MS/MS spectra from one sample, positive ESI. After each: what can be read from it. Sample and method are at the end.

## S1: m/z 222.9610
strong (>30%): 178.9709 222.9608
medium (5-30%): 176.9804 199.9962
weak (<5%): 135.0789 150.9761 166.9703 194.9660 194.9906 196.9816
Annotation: Likely inorganic or metal-containing ion. (p = 0.80). RT 2.3 min.

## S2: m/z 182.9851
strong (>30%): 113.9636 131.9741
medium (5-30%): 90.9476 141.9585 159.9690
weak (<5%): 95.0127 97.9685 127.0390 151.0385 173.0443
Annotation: Likely inorganic or metal-containing ion. (p = 0.80). RT 2.3 min.

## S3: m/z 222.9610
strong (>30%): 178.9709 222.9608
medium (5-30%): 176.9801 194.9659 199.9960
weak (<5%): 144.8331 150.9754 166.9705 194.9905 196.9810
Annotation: Likely inorganic or metal-containing ion. (p = 0.80). RT 2.4 min.

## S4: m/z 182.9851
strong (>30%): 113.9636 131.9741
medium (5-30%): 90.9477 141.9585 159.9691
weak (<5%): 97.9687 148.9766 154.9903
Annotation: Likely inorganic or metal-containing ion. (p = 0.80). RT 2.4 min.

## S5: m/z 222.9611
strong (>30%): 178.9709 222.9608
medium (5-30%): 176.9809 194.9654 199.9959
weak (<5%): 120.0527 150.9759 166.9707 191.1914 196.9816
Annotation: Likely inorganic or metal-containing ion. (p = 0.80). RT 2.5 min.

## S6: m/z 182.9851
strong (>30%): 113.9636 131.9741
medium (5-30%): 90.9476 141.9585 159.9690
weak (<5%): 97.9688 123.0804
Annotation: Likely inorganic or metal-containing ion. (p = 0.80). RT 2.5 min.

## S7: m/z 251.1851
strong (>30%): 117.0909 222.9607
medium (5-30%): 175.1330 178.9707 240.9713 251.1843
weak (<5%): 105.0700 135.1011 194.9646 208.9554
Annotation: The ion is C12H27O5+. A better scan would help confirm this. Some main peaks are unassigned, so the spectrum may be mixed. RT 2.6 min.

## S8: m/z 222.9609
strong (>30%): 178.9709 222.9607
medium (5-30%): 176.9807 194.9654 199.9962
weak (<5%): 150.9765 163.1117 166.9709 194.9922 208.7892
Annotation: Likely inorganic or metal-containing ion. (p = 0.80). RT 2.6 min.

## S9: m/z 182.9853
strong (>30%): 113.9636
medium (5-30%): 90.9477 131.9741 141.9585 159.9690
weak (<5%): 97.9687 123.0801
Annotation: Likely inorganic or metal-containing ion. (p = 0.80). RT 2.6 min.

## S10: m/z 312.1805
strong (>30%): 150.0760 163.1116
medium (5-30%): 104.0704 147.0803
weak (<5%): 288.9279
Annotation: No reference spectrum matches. Candidate ion formulas, none certain: C16H26NO5+ (score 0.89, explains 95%). The first would be C16H25NO5 as [M+H]+. Assuming C16H26NO5+: main product ions: 163.1116 C11H15O+, 150.0760 C5H12NO4+, 147.0803 C10H11O+, 104.0704 C4H10NO2+. RT 2.9 min.

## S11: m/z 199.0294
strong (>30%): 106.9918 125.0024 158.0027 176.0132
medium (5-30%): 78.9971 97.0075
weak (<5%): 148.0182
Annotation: Best ion formula, uncertain: C8H13ClKO+. Another ion of the same compound would help confirm this. Some main peaks are unassigned, so the spectrum may be mixed. RT 3.3 min.

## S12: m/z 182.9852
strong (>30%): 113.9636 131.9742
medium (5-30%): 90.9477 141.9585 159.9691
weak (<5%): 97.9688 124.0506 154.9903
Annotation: Likely inorganic or metal-containing ion. (p = 0.80). RT 4.5 min.

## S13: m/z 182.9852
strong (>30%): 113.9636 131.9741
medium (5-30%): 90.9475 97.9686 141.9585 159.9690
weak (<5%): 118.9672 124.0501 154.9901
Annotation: Likely inorganic or metal-containing ion. (p = 0.80). RT 4.8 min.

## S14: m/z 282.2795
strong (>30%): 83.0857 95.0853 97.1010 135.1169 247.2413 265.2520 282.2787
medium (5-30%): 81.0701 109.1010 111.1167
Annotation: Tentatively the lipid FA 18:1 amide (C18H35NO, [M+H]+). (p = 0.51). RT 6.9 min.
Peak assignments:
- 81.0701 C6H9+
- 83.0857 C6H11+ loss of C12H25NO
- 95.0853 C7H11+ loss of C11H25NO
- 97.1010 C7H13+ loss of C11H23NO
- 109.1010 C8H13+ loss of C10H23NO
- 111.1167 C8H15+ loss of C10H21NO
- 135.1169 C10H15+ loss of C8H21NO
- 247.2413 C18H31+ loss of H2O + NH3
- 265.2520 C18H33O+ loss of NH3
- 282.2787 C18H36NO+ precursor

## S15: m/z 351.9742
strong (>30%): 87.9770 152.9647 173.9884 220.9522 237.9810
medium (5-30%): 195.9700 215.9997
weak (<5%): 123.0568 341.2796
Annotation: Likely inorganic or metal-containing ion. (p = 0.80). RT 10.8 min.

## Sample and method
Instrument: Q Exactive
Method: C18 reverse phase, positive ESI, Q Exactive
Run type: blank
Title: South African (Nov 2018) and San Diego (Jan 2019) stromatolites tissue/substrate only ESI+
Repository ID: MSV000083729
